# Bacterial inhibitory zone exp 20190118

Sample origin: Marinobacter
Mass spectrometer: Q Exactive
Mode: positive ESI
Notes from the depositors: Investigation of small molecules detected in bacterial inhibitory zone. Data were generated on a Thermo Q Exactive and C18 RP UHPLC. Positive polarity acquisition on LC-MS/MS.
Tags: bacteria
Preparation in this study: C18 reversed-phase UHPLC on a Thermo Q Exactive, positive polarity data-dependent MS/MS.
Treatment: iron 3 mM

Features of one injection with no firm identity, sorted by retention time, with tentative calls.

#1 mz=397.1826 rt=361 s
81.070	8	C6H9+
83.049	6	C5H7O+
95.085	8	C7H11+
97.065	10	C6H9O+
99.044	7	C5H7O2+
109.101	9	C8H13+
113.059	7	C6H9O2+
121.062	9	C6H10NaO+
123.042	37	C5H8NaO2+
123.080	13
137.057	16	C6H10NaO2+
177.088	8	C9H14NaO2+
179.067	7
181.083	8	C8H14NaO3+
193.084	22	C9H14NaO3+
195.099	6	C9H16NaO3+
207.100	11	C10H16NaO3+
209.079	100	C9H14NaO4+
223.094	7	C10H16NaO4+
237.110	52	C11H18NaO4+
267.121	19	C12H20NaO5+
270.315	16
323.146	12	C15H24NaO6+
355.378	15
365.155	9
369.385	11
379.299	7
397.181	81	C18H30NaO8+ precursor
Interpretation: C18H30NaO8+; most likely C18H30O8 as [M+Na]+. No structure assigned. Estimated probability 0.88.

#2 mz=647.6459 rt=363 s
83.086	1
114.091	2
128.107	2
142.123	2
156.138	1
256.264	21	C16H34NO+
284.295	2
310.311	100	C20H40NO+
338.342	46	C22H44NO+
364.357	1
Interpretation: Tentative composition C42H83N2O2+. Estimated probability 0.83.

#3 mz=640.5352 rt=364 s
83.086	7	C6H11+
85.101	100	C6H13+
87.081	13	C5H11O+
89.060	35
97.101	11	C7H13+
99.117	14	C7H15+
101.060	9	C5H9O2+
101.096	4	C6H13O+
103.075	51	C5H11O2+
109.101	3
111.117	8	C8H15+
113.132	9	C8H17+
117.091	19	C6H13O2+
125.133	3
127.148	5	C9H19+
131.107	7	C7H15O2+
133.086	6
145.122	7	C8H17O2+
147.102	15	C7H15O3+
161.117	8	C8H17O3+
169.195	10	C12H25+
205.144	6	C10H21O4+
219.160	4
227.237	20	C15H31O+
271.264	12	C17H35O2+
285.279	22	C18H37O2+
299.295	10	C19H39O2+
329.307	3
Interpretation: [M+NH4]+ of C34H70O9; a weak lead is CCCCCCCCCCCCOCC(C)OCC(C)OCC(C)OCC(C)OCC(C)OCC(C)OCCOCCO or something close to it. Estimated probability 0.53.
Structure candidates for C34H70O9 [M+NH4]+, most likely first: CCCCCCCCCCCCOCC(C)OCC(C)OCC(C)OCC(C)OCC(C)OCC(C)OCCOCCO (0.53); other (0.47)

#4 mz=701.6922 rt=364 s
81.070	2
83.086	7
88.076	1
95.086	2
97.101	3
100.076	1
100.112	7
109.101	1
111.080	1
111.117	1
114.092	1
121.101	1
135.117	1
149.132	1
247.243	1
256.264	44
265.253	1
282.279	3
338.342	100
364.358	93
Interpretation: Tentative formulas, best first: C46H89N2O2+ (score 0.54, explains 100%). Under C46H89N2O2+: main product ions: 364.358 C24H46NO+, 338.342 C22H44NO+, 256.264 C16H34NO+, 100.112 C6H14N+, 83.086 C6H11+. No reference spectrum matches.

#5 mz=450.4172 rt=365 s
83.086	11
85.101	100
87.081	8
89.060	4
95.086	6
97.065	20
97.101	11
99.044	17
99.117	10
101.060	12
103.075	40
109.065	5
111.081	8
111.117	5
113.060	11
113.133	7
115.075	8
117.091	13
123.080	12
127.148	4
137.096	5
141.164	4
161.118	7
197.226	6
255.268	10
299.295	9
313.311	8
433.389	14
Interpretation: Neutral losses: NH3 to 433.389. Low-mass fragments fit 161.118 C8H17O3+, 113.133 C8H17+, 111.117 C8H15+, 111.081 C7H11O+, 103.075 C5H11O2+, 101.060 C5H9O2+, 99.117 C7H15+, 97.101 C7H13+, 97.065 C6H9O+, 95.086 C7H11+, 87.081 C5H11O+, 85.101 C6H13+, 83.086 C6H11+. No formula scored well. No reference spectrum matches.

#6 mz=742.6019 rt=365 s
83.086	11	C6H11+
85.101	100	C6H13+
87.044	6	C4H7O2+
87.081	30	C5H11O+
89.060	75
97.101	18	C7H13+
99.117	14	C7H15+
101.060	14	C5H9O2+
103.075	79	C5H11O2+
111.117	17	C8H15+
113.133	7	C8H17+
117.070	6	C9H9+
117.091	10	C6H13O2+
131.107	17	C7H15O2+
133.086	6
145.123	10	C8H17O2+
147.102	12	C7H15O3+
161.118	11	C8H17O3+
169.195	9	C12H25+
205.143	5	C10H21O4+
213.221	7	C14H29O+
227.237	7	C15H31O+
257.248	6	C16H33O2+
271.263	49	C17H35O2+
285.280	10	C18H37O2+
315.289	11	C19H39O3+
329.305	11	C20H41O3+
379.304	24	C20H43O6+
Interpretation: [M+NH4]+ of C39H80O11; a weak lead is CCCCCCCCCCCCCCCCOCC(C)OCC(C)OCC(C)OCCOCCOCCOCCOCCOCCOCCO or something close to it. Estimated probability 0.51.

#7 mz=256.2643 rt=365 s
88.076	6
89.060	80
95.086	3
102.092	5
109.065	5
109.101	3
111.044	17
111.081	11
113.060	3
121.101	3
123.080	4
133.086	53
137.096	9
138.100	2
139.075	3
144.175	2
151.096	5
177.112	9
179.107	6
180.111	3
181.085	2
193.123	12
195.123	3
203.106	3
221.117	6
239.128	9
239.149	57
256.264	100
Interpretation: Low-mass fragments fit 102.092 C5H12NO+, 88.076 C4H10NO+. No formula scored well. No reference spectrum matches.

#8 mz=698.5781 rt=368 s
83.086	13	C6H11+
85.101	100	C6H13+
87.044	6	C4H7O2+
87.081	26	C5H11O+
89.060	55
97.101	22	C7H13+
99.117	14	C7H15+
101.060	11	C5H9O2+
103.075	82	C5H11O2+
111.117	15	C8H15+
113.133	9	C8H17+
117.070	6	C9H9+
117.091	13	C6H13O2+
125.133	5	C9H17+
127.148	6	C9H19+
131.107	15	C7H15O2+
145.122	9	C8H17O2+
147.102	11	C7H15O3+
161.117	10	C8H17O3+
169.195	9	C12H25+
219.159	4	C11H23O4+
227.237	11	C15H31O+
271.263	45	C17H35O2+
285.279	13	C18H37O2+
299.295	8	C19H39O2+
315.289	4	C19H39O3+
329.305	14	C20H41O3+
343.321	8	C21H43O3+
Interpretation: Tentative composition C37H80NO10+. Estimated probability 0.67.
Structure candidates for C37H76O10 [M+NH4]+, most likely first: CCCCCCCCCCCCOCC(C)OCC(C)OCC(C)OCC(C)OCC(C)OCC(C)OCC(C)OCCOCCO (in silico) (0.06); CCCCCCCCCCCCCOCC(C)OCC(C)OCC(C)OCC(C)OCC(C)OCC(C)OCCOCCOCCO (0.05); CCCCCCCCCCCCCCOCC(C)OCC(C)OCC(C)OCC(C)OCC(C)OCCOCCOCCOCCO (0.05); other (0.84)
